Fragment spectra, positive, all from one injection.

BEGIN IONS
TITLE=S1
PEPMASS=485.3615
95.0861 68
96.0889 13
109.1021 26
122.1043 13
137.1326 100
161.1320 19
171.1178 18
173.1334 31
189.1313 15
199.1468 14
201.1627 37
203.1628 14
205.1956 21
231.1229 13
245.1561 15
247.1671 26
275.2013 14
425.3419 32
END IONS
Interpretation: Best ion formula, uncertain: C31H49O4+. Elutes at 452 s.
Peak formulas, by exact mass: m/z 425.3419 C29H45O2+; m/z 275.2013 C18H27O2+; m/z 205.1956 C15H25+; m/z 201.1627 C15H21+; m/z 173.1334 C13H17+; m/z 171.1178 C13H15+; m/z 161.1320 C12H17+; m/z 137.1326 C10H17+; m/z 109.1021 C8H13+; m/z 95.0861 C7H11+

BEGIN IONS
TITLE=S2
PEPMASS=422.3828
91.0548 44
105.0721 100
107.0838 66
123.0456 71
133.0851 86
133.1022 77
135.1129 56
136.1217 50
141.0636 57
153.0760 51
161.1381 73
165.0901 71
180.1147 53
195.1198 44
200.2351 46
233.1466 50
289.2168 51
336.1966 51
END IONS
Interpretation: Best ion formula, uncertain: C23H52NO5+. This spectrum alone may not be enough to confirm it. Elutes at 458 s.

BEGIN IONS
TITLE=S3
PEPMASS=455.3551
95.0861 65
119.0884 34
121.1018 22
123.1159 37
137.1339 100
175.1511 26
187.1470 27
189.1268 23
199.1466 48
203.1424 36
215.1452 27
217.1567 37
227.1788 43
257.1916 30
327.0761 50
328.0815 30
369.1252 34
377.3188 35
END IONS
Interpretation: Best ion formula, uncertain: C30H47O3+. A better scan would help confirm this. Elutes at 468 s.

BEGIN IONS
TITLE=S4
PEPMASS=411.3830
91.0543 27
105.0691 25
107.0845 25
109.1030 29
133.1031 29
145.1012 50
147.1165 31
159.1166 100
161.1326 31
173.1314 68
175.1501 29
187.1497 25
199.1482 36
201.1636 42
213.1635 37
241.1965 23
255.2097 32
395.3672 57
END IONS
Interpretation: By mass alone: 161.1326 C12H17+, 159.1166 C12H15+, 147.1165 C11H15+, 145.1012 C11H13+, 105.0691 C8H9+, 91.0543 C7H7+. Possible markers: 91.0543 (benzyl or tropylium). No formula scored well. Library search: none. Elutes at 501 s.

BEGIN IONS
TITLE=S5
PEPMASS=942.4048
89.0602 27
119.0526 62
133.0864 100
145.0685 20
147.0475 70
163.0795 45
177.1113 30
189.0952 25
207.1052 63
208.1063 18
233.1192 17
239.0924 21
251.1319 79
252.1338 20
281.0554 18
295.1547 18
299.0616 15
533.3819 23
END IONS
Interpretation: By mass alone: 133.0864 C6H13O3+, 89.0602 C4H9O2+. Possible markers: 133.0864 (polyethylene glycol unit), 89.0602 (polyethylene glycol unit). No formula scored well. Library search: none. Elutes at 505 s.

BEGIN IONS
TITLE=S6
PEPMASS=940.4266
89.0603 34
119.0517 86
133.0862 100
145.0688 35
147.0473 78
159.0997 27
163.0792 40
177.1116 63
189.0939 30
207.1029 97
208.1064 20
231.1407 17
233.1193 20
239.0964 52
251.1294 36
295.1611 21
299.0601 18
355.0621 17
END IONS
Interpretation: By mass alone: 133.0862 C6H13O3+, 89.0603 C4H9O2+. Possible markers: 133.0862 (polyethylene glycol unit), 89.0603 (polyethylene glycol unit). No formula scored well. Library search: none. Elutes at 512 s.

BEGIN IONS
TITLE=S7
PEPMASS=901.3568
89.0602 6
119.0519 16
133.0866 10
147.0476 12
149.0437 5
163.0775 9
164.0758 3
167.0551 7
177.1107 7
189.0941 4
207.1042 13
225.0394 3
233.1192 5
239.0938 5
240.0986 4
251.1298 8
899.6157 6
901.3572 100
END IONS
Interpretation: By mass alone: 133.0866 C6H13O3+, 89.0602 C4H9O2+. Possible markers: 133.0866 (polyethylene glycol unit), 89.0602 (polyethylene glycol unit). No formula scored well. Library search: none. Elutes at 544 s.

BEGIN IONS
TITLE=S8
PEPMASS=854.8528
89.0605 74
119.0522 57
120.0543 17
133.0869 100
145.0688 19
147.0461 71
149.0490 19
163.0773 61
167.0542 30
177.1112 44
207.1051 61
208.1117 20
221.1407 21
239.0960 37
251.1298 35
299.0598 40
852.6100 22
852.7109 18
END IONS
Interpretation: By mass alone: 133.0869 C6H13O3+, 89.0605 C4H9O2+. Possible markers: 133.0869 (polyethylene glycol unit), 89.0605 (polyethylene glycol unit). No formula scored well. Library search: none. Elutes at 555 s.

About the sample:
Species: Homo sapiens
Instrument: maXis
Sample metadata: extract: methanol 100%; treatment: immunosuppressant therapy after organ transplant; method: reverse phase C18, ESI positive, maXis Impact HD; clinical group: transplant recipients, chronic illness; time: lab visit; material: face skin swab; side: Right
Study: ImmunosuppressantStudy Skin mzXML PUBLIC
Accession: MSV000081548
